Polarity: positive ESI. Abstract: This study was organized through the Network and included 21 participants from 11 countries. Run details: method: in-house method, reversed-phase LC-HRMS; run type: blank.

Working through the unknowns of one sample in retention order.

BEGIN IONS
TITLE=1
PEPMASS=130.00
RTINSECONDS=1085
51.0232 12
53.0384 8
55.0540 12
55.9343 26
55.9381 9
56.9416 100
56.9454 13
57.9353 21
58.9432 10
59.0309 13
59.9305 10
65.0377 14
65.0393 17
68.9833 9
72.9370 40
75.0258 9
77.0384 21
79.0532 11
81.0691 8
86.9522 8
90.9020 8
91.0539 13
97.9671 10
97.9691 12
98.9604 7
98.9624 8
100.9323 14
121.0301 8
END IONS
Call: Formula: undetermined. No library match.

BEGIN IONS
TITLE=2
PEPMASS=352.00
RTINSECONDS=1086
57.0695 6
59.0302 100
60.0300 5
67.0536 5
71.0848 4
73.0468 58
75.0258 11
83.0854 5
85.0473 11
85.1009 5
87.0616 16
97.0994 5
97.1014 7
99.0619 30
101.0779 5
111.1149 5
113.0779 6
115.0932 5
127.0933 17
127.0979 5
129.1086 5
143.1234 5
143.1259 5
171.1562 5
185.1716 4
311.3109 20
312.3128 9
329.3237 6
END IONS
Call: Low-mass fragments fit 97.1014 C7H13+, 83.0854 C6H11+, 57.0695 C4H9+. Formula: undetermined. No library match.

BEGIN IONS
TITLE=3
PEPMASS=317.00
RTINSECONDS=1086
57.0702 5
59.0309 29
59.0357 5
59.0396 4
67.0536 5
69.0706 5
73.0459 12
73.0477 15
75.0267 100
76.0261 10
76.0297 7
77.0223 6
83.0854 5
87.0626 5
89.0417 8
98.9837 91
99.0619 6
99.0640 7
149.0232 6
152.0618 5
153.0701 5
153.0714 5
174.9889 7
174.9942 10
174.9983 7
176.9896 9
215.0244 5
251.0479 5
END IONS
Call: Low-mass fragments fit 83.0854 C6H11+, 57.0702 C4H9+. Formula: undetermined. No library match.

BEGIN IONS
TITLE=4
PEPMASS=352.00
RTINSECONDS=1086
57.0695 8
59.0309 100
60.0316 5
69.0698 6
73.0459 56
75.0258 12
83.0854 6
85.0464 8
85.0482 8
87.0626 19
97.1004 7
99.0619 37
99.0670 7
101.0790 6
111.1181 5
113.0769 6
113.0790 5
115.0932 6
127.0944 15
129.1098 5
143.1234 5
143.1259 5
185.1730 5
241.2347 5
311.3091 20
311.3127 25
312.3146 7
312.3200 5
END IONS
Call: Low-mass fragments fit 99.0670 C3H7N4+, 83.0854 C6H11+, 69.0698 C5H9+, 57.0695 C4H9+. Formula: undetermined. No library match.

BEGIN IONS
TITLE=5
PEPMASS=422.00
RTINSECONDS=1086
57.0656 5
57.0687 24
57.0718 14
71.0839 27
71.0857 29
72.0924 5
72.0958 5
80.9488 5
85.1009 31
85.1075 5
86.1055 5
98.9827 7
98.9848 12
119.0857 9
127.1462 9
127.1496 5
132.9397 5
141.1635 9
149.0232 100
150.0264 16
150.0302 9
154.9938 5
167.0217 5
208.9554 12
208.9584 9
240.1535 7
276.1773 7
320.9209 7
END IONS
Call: Low-mass fragments fit 150.0302 C6H4N3O2+, 149.0232 C8H5O3+, 141.1635 C10H21+, 119.0857 C9H11+, 85.1009 C6H13+, 71.0857 C5H11+. Formula: undetermined. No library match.

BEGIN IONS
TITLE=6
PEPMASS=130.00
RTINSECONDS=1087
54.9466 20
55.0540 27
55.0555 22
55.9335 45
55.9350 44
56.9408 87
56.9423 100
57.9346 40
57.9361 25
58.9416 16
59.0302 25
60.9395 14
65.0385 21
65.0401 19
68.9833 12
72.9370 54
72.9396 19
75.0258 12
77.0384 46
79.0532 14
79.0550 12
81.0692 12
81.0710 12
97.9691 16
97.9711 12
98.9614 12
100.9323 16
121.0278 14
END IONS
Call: Formula: undetermined. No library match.

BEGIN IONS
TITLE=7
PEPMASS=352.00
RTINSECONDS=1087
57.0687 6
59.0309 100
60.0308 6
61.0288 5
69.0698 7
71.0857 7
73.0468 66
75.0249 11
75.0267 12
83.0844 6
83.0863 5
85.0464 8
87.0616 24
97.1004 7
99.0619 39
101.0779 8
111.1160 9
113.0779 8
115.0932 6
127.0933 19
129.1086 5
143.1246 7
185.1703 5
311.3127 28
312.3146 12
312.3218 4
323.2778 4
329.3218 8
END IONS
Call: Low-mass fragments fit 71.0857 C5H11+, 69.0698 C5H9+. Formula: undetermined. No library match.

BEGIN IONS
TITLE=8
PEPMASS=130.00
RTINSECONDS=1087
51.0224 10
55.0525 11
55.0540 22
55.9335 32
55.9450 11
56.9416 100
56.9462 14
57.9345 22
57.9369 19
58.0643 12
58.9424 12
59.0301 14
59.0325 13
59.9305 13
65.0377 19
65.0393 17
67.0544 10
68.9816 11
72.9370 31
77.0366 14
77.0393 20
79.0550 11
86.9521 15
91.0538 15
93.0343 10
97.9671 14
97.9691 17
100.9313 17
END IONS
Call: Formula: undetermined. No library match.

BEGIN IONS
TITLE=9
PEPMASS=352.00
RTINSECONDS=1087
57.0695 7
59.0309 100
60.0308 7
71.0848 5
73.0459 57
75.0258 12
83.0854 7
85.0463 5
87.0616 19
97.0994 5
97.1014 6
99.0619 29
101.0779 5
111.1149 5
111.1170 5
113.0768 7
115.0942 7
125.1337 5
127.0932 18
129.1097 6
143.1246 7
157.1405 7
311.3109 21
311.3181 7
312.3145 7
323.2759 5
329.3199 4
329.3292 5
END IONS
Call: Low-mass fragments fit 111.1170 C8H15+, 97.1014 C7H13+, 83.0854 C6H11+, 57.0695 C4H9+. Formula: undetermined. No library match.

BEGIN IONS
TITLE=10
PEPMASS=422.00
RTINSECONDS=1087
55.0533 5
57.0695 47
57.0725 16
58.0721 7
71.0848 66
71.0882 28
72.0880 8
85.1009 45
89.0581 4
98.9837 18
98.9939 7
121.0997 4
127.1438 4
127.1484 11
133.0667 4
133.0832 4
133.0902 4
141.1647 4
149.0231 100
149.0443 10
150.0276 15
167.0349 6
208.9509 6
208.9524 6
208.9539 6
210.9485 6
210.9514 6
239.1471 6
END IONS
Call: Low-mass fragments fit 149.0443 C5H9O5+, 149.0231 C8H5O3+, 127.1484 C9H19+, 85.1009 C6H13+, 57.0695 C4H9+. Formula: undetermined. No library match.

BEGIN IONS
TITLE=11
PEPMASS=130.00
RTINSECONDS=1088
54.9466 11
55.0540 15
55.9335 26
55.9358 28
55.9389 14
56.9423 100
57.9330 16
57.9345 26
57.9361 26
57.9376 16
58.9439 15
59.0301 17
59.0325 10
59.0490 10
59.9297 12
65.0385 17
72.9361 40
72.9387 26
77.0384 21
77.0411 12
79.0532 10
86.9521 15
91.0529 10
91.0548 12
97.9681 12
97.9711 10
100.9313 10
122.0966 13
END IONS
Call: Formula: undetermined. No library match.

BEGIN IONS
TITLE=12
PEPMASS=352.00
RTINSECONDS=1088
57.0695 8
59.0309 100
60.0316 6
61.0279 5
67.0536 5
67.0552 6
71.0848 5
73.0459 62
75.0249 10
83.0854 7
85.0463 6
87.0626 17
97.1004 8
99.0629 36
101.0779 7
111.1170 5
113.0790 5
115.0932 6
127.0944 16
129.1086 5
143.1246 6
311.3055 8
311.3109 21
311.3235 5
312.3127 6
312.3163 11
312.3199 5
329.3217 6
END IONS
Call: Low-mass fragments fit 83.0854 C6H11+, 57.0695 C4H9+. Formula: undetermined. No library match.

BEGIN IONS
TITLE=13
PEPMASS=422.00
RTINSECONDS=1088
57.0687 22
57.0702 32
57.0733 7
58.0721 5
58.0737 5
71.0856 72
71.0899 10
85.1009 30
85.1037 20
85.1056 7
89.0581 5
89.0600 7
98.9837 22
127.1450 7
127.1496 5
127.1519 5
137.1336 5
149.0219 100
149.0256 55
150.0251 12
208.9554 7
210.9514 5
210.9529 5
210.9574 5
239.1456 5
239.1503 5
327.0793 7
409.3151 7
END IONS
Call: Low-mass fragments fit 89.0600 C4H9O2+, 85.1009 C6H13+, 71.0856 C5H11+, 57.0702 C4H9+. Formula: undetermined. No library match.

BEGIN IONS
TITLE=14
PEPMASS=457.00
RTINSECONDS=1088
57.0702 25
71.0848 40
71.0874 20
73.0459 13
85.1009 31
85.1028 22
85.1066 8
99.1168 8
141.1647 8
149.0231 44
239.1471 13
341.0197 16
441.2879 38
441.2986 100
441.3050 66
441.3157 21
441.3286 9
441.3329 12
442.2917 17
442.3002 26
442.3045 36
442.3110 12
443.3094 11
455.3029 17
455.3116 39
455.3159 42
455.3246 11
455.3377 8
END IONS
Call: Low-mass fragments fit 149.0231 C8H5O3+, 99.1168 C7H15+, 85.1009 C6H13+, 57.0702 C4H9+. Formula: undetermined. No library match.

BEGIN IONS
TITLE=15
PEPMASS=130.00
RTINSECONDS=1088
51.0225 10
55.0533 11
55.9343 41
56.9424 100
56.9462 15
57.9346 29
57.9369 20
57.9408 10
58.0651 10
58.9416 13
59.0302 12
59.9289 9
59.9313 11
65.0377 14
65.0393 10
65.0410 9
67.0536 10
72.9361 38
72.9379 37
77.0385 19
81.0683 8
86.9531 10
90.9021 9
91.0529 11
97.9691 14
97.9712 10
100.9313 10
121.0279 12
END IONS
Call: Formula: undetermined. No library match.

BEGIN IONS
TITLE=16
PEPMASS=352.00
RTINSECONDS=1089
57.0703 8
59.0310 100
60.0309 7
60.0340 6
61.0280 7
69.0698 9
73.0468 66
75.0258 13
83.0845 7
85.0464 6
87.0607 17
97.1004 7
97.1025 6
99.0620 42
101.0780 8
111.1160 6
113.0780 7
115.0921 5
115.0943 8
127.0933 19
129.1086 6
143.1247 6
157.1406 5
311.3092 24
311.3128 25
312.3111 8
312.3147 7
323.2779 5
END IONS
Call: Low-mass fragments fit 69.0698 C5H9+, 61.0280 C2H5O2+, 57.0703 C4H9+. Formula: undetermined. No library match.

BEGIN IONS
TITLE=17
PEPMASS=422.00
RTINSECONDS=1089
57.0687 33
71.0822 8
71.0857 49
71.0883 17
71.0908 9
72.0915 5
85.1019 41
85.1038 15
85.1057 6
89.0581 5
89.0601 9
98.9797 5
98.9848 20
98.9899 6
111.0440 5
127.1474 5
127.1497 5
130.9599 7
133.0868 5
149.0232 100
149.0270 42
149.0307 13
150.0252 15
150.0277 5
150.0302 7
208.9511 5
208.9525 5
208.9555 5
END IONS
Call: Low-mass fragments fit 111.0440 C6H7O2+, 89.0601 C4H9O2+, 71.0857 C5H11+. Formula: undetermined. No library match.

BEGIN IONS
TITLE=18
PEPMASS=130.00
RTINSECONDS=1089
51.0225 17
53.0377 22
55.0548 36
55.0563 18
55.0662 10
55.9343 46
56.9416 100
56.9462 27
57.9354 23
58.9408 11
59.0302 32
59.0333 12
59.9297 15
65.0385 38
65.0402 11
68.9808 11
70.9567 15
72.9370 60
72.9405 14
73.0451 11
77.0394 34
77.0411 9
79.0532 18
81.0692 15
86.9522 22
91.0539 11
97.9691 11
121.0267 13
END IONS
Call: Formula: undetermined. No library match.

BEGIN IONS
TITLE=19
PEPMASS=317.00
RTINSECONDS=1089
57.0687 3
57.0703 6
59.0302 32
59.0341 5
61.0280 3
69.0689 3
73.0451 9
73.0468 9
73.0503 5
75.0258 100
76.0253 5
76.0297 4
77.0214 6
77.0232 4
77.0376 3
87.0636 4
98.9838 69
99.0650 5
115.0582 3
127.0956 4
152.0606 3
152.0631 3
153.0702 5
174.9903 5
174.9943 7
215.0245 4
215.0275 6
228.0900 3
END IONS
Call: Low-mass fragments fit 57.0703 C4H9+. Formula: undetermined. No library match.
